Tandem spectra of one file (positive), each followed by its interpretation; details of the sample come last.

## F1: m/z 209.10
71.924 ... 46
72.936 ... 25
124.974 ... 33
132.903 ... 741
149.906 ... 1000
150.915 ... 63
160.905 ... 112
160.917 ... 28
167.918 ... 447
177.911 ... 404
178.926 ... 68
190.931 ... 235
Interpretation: Likely inorganic or metal-containing ion. Retention time: 0.5 min.

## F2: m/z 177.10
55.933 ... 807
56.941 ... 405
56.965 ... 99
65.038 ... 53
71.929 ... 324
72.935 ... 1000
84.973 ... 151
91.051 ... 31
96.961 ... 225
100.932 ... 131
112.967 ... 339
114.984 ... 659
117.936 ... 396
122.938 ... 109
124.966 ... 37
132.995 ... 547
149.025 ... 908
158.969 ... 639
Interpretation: Likely inorganic or metal-containing ion. Retention time: 0.5 min.

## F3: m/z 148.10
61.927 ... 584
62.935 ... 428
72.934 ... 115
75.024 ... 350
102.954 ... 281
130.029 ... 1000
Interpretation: Likely inorganic or metal-containing ion. This scan alone may not settle the call. Retention time: 0.5 min.

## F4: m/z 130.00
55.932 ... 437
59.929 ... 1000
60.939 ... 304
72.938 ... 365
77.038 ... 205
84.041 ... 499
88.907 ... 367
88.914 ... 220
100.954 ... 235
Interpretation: Likely inorganic or metal-containing ion. Retention time: 0.5 min.

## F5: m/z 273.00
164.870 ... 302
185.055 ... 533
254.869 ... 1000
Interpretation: Likely inorganic or metal-containing ion. This scan alone may not settle the call. Retention time: 0.5 min.

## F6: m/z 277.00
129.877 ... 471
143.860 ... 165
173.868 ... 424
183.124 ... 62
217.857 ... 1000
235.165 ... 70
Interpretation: Likely inorganic or metal-containing ion. This scan alone may not settle the call. Retention time: 0.5 min.

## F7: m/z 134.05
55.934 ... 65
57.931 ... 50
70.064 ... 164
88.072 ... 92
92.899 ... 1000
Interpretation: Likely inorganic or metal-containing ion. This scan alone may not settle the call. Retention time: 0.5 min.

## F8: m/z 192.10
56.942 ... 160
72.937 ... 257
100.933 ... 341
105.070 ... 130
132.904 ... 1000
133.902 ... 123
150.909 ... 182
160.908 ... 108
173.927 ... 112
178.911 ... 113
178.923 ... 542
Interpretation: Likely inorganic or metal-containing ion. Retention time: 0.5 min.

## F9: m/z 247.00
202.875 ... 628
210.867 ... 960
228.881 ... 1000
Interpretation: Likely inorganic or metal-containing ion. This scan alone may not settle the call. Retention time: 0.5 min.

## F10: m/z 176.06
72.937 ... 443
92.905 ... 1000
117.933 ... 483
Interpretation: Likely inorganic or metal-containing ion. This scan alone may not settle the call. Retention time: 0.5 min.

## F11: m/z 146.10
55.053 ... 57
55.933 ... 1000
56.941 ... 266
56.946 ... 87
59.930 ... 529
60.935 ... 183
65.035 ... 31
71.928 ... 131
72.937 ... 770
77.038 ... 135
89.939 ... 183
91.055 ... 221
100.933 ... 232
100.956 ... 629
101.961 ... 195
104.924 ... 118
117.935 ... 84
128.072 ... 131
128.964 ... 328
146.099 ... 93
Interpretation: Likely inorganic or metal-containing ion. Retention time: 0.5 min.

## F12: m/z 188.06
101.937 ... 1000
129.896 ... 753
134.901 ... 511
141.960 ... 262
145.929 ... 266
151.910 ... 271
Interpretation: Likely inorganic or metal-containing ion. This scan alone may not settle the call. Retention time: 0.5 min.

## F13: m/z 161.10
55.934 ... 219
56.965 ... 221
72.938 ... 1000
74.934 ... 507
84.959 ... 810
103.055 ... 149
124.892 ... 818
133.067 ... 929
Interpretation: Likely inorganic or metal-containing ion. This scan alone may not settle the call. Retention time: 0.5 min.

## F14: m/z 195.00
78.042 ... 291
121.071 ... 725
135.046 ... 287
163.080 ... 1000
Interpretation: Likely inorganic or metal-containing ion. This scan alone may not settle the call. Retention time: 0.5 min.

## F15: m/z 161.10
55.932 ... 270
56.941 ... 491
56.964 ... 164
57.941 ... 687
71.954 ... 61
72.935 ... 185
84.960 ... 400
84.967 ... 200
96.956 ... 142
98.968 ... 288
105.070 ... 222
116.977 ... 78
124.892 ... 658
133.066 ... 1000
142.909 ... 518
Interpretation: Likely inorganic or metal-containing ion. This scan alone may not settle the call. Retention time: 0.5 min.

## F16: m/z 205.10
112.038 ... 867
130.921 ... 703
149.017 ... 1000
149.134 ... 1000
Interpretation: Likely inorganic or metal-containing ion. This scan alone may not settle the call. Retention time: 0.5 min.

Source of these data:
Organism: Mus musculus
Instrument: ABI Sciex 5600 TripleTOF
This injection: treatment: none (chow diet); genotype: Ahr heterozygous (Ahr+/-); material: serum
Study: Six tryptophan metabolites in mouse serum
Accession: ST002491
